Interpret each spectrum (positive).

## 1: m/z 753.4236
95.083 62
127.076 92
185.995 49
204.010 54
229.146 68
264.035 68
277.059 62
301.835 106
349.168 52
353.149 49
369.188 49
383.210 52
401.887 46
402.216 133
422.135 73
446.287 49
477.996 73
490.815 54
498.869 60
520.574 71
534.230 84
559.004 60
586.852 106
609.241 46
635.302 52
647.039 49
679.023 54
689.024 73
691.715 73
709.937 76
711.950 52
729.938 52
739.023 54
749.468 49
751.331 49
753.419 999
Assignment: Ion formula probably C34H66NaO16+. This ion alone may not settle the call. It comes off at 4.2 min.

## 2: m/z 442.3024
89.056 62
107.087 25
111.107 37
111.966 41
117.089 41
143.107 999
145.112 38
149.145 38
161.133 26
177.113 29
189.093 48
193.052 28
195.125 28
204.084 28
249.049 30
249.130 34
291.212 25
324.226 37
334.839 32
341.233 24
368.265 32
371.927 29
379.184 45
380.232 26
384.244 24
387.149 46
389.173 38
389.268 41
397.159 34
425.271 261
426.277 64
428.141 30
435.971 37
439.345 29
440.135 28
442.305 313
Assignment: Tentatively CCCCCC(=O)OCCOCCOCCOCCOCCOCCOCCO (C20H40O9, [M+NH4]+). This scan alone may not settle the call. Confidence 0.65. It comes off at 4.2 min.
Candidates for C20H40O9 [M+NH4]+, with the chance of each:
CCCCCC(=O)OCCOCCOCCOCCOCCOCCOCCO: 0.65
not listed: 0.35

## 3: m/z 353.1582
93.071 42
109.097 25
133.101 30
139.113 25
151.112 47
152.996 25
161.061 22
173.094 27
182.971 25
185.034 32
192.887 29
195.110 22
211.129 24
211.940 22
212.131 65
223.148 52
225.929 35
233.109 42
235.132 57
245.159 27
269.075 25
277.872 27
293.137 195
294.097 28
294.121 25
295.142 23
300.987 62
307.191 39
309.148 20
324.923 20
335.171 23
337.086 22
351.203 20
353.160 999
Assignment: Neutral losses: C2H4O2 to 293.137, C6H12O6 to 173.094. Small ions: 151.112 C10H15O+. No confident formula. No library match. It comes off at 4.2 min.

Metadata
Organism: Homo sapiens
Mass spectrometer: maXis
Study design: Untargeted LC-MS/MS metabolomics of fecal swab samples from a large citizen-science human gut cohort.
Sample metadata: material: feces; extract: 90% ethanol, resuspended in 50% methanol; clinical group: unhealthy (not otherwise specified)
Title: AmericanGut3K dataset
Repository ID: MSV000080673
